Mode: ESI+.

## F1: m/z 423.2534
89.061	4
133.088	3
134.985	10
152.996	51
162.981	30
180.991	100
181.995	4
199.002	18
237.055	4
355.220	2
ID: [M+H]+ of C20H39O7P; best candidate, uncertain: dibutyl 2-dibutoxyphosphorylbutanedioate, CCCCOC(=O)CC(C(=O)OCCCC)P(=O)(OCCCC)OCCCC. A better scan would help confirm this. (p = 0.57). tR 7.5 min.
Fragment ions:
  89.061 C4H9O2+
  134.985 C3H4O4P+
  152.996 C3H6O5P+
  162.981 C4H4O5P+
  180.991 C4H6O6P+
Ranked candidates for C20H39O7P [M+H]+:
  0.57 dibutyl 2-dibutoxyphosphorylbutanedioate, CCCCOC(=O)CC(C(=O)OCCCC)P(=O)(OCCCC)OCCCC
  0.43 something else

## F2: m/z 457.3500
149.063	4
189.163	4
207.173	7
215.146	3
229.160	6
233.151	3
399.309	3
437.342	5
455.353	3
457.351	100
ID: Ion formula probably C24H50NaO6+. Another ion of the same compound would help confirm this. tR 7.6 min.

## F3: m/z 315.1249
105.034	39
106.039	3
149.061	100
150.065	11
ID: [M+H]+ of C18H18O5; probably Diethylene glycol dibenzoate, O=C(OCCOCCOC(=O)c1ccccc1)c1ccccc1 or a near isomer. (p = 0.89). tR 7.7 min.
Fragment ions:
  105.034 C7H5O+
  149.061 C9H9O2+ loss of C9H10O3
Ranked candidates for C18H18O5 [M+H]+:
  0.42 Diethylene glycol dibenzoate, O=C(OCCOCCOC(=O)c1ccccc1)c1ccccc1
  0.58 something else

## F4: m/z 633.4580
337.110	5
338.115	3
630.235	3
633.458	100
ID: Ion formula probably C32H66NaO10+. Another ion of the same compound would help confirm this. tR 7.7 min.

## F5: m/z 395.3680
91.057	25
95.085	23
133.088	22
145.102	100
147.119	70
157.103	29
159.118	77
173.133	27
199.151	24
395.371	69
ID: Ion formula probably C29H47+. Likely class: Steroids and steroid derivatives. (p = 0.88). tR 7.8 min.
Fragment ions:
  95.085 C7H11+
  145.102 C11H13+
  157.103 C12H13+
  159.118 C12H15+
  173.133 C13H17+
  395.371 C29H47+ (precursor)
Ranked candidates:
  0.19 Ikshusterol, CCC(CCC(C)C1CCC2C3C(O)C=C4CC(O)CCC4(C)C3CCC12C)C(C)C as [M+H-2H2O]+
  0.04 Stigmast-4-ene-3,6-diol, CCC(CCC(C)C1CCC2C3CC(O)C4=CC(O)CCC4(C)C3CCC12C)C(C)C as [M+H-2H2O]+
  0.04 CCC(CCC(C)C1CCC2C3C=CC4=CC=CCC4(C)C3CCC12C)C(C)C as [M+H]+
  0.73 something else

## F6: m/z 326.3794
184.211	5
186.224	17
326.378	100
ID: Tentatively Didecyl-dimethylammonium, CCCCCCCCCC[N+](C)(C)CCCCCCCCCC or a related isomer (C22H48N, [M]+). Likely class: Organonitrogen compounds. A better scan would help confirm this. (p = 0.67). tR 7.9 min.
Fragment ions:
  186.224 C12H28N+ loss of C10H20
  326.378 C22H48N+ (precursor)
Ranked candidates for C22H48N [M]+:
  0.67 Didecyl-dimethylammonium, CCCCCCCCCC[N+](C)(C)CCCCCCCCCC
  0.33 something else

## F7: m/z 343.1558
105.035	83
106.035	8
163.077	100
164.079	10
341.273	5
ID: [M+H]+ of C20H22O5; probably Di(propylene glycol) dibenzoate, CC(COCC(C)OC(=O)c1ccccc1)OC(=O)c1ccccc1 or a near isomer. Likely class: Benzene and substituted derivatives. A better scan would help confirm this. (p = 0.71). tR 7.9 min.
Fragment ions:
  163.077 C10H11O2+ loss of C10H12O3
Ranked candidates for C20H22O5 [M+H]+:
  0.42 Di(propylene glycol) dibenzoate, CC(COCC(C)OC(=O)c1ccccc1)OC(=O)c1ccccc1
  0.16 3-(3-benzoyloxypropoxy)propyl benzoate, O=C(OCCCOCCCOC(=O)c1ccccc1)c1ccccc1
  0.10 2-(2-benzoyloxypropoxy)propyl benzoate, CC(COC(=O)c1ccccc1)OCC(C)OC(=O)c1ccccc1
  0.08 3-(2-benzoyloxypropoxy)propyl benzoate, CC(COCCCOC(=O)c1ccccc1)OC(=O)c1ccccc1
  0.24 something else

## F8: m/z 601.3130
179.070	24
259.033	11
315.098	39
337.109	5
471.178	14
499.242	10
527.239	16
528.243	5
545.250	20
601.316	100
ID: Ion C28H51NaO10P+, likely [M+Na]+ of C28H51O10P; structure open. (p = 0.83). tR 8.3 min.
Fragment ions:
  179.070 C8H12NaO3+
  315.098 C12H21NaO6P+
  337.109 C13H22O8P+
  471.178 C20H33NaO9P+ loss of C8H18O
  499.242 C23H41NaO8P+ loss of C5H10O2
  527.239 C24H41NaO9P+ loss of C4H10O
  545.250 C24H43NaO10P+ loss of C4H8
  601.316 C28H51NaO10P+ (precursor)

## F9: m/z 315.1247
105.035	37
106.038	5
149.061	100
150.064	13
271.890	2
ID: [M+H]+ of C18H18O5; probably Diethylene glycol dibenzoate, O=C(OCCOCCOC(=O)c1ccccc1)c1ccccc1 or a near isomer. (p = 0.89). tR 8.3 min.
Fragment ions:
  105.035 C7H5O+
  149.061 C9H9O2+ loss of C9H10O3
Ranked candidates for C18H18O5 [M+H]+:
  0.42 Diethylene glycol dibenzoate, O=C(OCCOCCOC(=O)c1ccccc1)c1ccccc1
  0.58 something else

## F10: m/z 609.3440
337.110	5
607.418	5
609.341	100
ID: Ion formula probably C34H50NaO8+. A better scan would help confirm this. tR 8.3 min.

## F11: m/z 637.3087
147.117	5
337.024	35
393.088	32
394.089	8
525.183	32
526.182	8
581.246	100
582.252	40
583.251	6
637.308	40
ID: Ion formula probably C33H51O8P2+. (p = 0.58). tR 8.3 min.
Fragment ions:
  147.117 C11H15+
  393.088 C15H23O8P2+
  525.183 C25H35O8P2+ loss of C8H16
  581.246 C29H43O8P2+ loss of C4H8
  637.308 C33H51O8P2+ (precursor)
Ranked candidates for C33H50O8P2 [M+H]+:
  0.47 CC(C)(C)c1ccc(OP2(=O)OCC3(CO2)COP(=O)(Oc2ccc(C(C)(C)C)cc2C(C)(C)C)OC3)c(C(C)(C)C)c1
  0.53 something else

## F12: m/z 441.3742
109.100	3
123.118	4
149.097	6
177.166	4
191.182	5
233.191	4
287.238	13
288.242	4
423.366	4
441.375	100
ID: [M+H]+ of C30H48O2; probably 11-oxo-alpha-amyrin, CC1CCC2(C)CCC3(C)C(=CC(=O)C4C5(C)CCC(O)C(C)(C)C5CCC43C)C2C1C or a near isomer. Likely class: Prenol lipids. (p = 0.76). tR 8.9 min.
Fragment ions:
  123.118 C9H15+
  149.097 C10H13O+
  177.166 C13H21+
  233.191 C16H25O+
  287.238 C20H31O+ loss of C10H18O
  423.366 C30H47O+ loss of H2O
  441.375 C30H49O2+ (precursor)
Ranked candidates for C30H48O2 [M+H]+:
  0.11 11-oxo-alpha-amyrin, CC1CCC2(C)CCC3(C)C(=CC(=O)C4C5(C)CCC(O)C(C)(C)C5CCC43C)C2C1C
  0.08 11-oxo-beta-amyrin, CC1(C)CCC2(C)CCC3(C)C(=CC(=O)C4C5(C)CCC(O)C(C)(C)C5CCC43C)C2C1
  0.81 something else

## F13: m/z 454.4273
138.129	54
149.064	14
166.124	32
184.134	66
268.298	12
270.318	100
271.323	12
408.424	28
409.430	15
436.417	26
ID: Tentatively 10-(octadecylamino)-10-oxodecanoic acid, CCCCCCCCCCCCCCCCCCNC(=O)CCCCCCCCC(=O)O or a related isomer (C28H55NO3, [M+H]+). Likely class: Fatty Acyls. (p = 0.68). tR 9.2 min.
Fragment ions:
  138.129 C9H16N+
  166.124 C10H16NO+
  184.134 C10H18NO2+
  270.318 C18H40N+ loss of C10H16O3
  408.424 C27H54NO+ loss of CH2O2
  436.417 C28H54NO2+ loss of H2O
Ranked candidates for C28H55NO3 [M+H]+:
  0.68 10-(octadecylamino)-10-oxodecanoic acid, CCCCCCCCCCCCCCCCCCNC(=O)CCCCCCCCC(=O)O
  0.32 something else

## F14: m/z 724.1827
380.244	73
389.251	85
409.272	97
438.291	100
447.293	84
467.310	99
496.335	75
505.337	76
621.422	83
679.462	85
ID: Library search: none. No confident formula. tR 9.3 min.

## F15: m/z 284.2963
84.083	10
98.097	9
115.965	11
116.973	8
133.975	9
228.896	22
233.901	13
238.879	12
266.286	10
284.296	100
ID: Ion formula probably C18H38NO+. May be an in-source fragment. tR 9.4 min.

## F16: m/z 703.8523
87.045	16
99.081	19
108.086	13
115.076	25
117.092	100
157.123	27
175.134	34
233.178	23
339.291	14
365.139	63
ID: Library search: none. No confident formula. By mass alone: 87.045 C4H7O2+. tR 9.4 min.

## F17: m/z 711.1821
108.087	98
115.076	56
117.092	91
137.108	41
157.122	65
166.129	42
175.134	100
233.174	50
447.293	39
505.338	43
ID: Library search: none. No confident formula. By mass alone: 137.108 C8H13N2+. tR 9.4 min.

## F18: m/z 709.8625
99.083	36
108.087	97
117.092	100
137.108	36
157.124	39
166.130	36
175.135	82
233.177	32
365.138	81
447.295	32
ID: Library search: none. No confident formula. By mass alone: 137.108 C8H13N2+. tR 9.4 min.

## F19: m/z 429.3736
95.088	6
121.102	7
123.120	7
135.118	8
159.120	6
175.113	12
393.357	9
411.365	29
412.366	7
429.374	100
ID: Ion C29H49O2+, likely [M+H]+ of C29H48O2; structure open. Likely class: Steroids and steroid derivatives. (p = 0.82). tR 9.4 min.
Fragment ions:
  121.102 C9H13+
  135.118 C10H15+
  175.113 C12H15O+
  411.365 C29H47O+ loss of H2O
  429.374 C29H49O2+ (precursor)
Ranked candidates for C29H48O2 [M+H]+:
  0.30 CCC(CCC(C)C1CCC2C3C(=O)C=C4CC(O)CCC4(C)C3CCC12C)C(C)C
  0.16 CCC(CCC(C)C1CCC2C3CC(O)=C4CC(=O)CCC4(C)C3CCC12C)C(C)C
  0.13 1alpha-Hydroxyvitamin D5, C=C1C(=CC=C2CCCC3(C)C2CCC3C(C)CCC(CC)C(C)C)CC(O)CC1O
  0.41 something else

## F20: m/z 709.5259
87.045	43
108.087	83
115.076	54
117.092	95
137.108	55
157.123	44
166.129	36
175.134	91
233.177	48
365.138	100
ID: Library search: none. No confident formula. By mass alone: 137.108 C8H13N2+, 87.045 C4H7O2+. tR 9.4 min.

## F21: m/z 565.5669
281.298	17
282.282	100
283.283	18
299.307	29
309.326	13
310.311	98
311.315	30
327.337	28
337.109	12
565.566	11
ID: [M+H]+ of C36H72N2O2; probably N-[2-(hexadecanoylamino)ethyl]octadecanamide, CCCCCCCCCCCCCCCCCC(=O)NCCNC(=O)CCCCCCCCCCCCCCC or a near isomer. Likely class: Fatty Acyls. (p = 0.73). tR 9.5 min.
Fragment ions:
  281.298 C18H37N2+
  282.282 C18H36NO+
  299.307 C18H39N2O+
  309.326 C20H41N2+
  310.311 C20H40NO+
  327.337 C20H43N2O+
  565.566 C36H73N2O2+ (precursor)
Ranked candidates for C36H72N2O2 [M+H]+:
  0.73 N-[2-(hexadecanoylamino)ethyl]octadecanamide, CCCCCCCCCCCCCCCCCC(=O)NCCNC(=O)CCCCCCCCCCCCCCC
  0.27 something else

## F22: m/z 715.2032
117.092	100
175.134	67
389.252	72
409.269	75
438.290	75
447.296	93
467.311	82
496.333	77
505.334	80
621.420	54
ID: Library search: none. No confident formula. tR 9.6 min.

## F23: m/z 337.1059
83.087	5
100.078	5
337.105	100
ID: Ion formula probably C18H18NaO5+. A better scan would help confirm this. (p = 0.69). tR 9.6 min.
Fragment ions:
  83.087 C6H11+
  337.105 C18H18NaO5+ (precursor)

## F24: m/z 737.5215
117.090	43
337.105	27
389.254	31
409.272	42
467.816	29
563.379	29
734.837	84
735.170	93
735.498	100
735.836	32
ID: Ion formula probably C41H74N2O7P+. A better scan would help confirm this. tR 9.8 min.

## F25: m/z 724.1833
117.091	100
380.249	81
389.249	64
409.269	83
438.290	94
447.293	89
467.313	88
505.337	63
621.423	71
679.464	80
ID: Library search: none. No confident formula. tR 9.8 min.

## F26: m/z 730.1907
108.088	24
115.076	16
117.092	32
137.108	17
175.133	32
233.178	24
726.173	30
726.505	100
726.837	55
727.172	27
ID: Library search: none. No confident formula. By mass alone: 137.108 C8H13N2+. tR 9.9 min.

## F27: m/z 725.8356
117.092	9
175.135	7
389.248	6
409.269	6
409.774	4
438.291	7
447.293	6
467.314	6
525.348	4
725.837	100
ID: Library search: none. No confident formula. tR 9.9 min.

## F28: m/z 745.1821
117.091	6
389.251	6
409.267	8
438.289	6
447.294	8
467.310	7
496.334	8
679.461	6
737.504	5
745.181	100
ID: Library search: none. No confident formula. tR 9.9 min.

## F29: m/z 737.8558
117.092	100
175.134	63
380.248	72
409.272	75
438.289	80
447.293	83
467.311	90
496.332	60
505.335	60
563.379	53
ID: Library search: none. No confident formula. tR 10.1 min.

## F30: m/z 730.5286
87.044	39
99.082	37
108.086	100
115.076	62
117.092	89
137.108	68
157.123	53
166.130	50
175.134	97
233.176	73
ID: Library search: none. No confident formula. By mass alone: 137.108 C8H13N2+, 99.082 C6H11O+, 87.044 C4H7O2+. tR 10.1 min.

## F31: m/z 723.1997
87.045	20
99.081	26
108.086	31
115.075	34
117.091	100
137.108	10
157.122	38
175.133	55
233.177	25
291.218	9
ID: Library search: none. No confident formula. By mass alone: 137.108 C8H13N2+, 87.045 C4H7O2+. tR 10.2 min.

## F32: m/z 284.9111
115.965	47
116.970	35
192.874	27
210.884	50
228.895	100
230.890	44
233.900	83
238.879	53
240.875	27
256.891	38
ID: Reads as inorganic or metal-containing ion. (p = 0.80). tR 10.2 min.

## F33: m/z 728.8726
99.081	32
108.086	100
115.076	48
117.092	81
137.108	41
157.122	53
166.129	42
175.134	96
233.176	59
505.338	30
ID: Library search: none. No confident formula. By mass alone: 137.108 C8H13N2+. tR 10.3 min.

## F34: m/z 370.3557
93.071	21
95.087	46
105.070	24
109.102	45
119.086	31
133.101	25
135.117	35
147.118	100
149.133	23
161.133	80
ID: Ion formula probably C27H45+. The selected precursor is its M+1 isotope peak. (p = 0.86). tR 10.5 min.

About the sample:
Sample origin: Homo sapiens
Mass spectrometer: maXis
Preparation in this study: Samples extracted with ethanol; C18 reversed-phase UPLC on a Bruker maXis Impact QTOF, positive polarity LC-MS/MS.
Clinical group: healthy late preterm infant
Material: feces
Method: C18 RP-UPLC maXis Impact positive mode
Tags: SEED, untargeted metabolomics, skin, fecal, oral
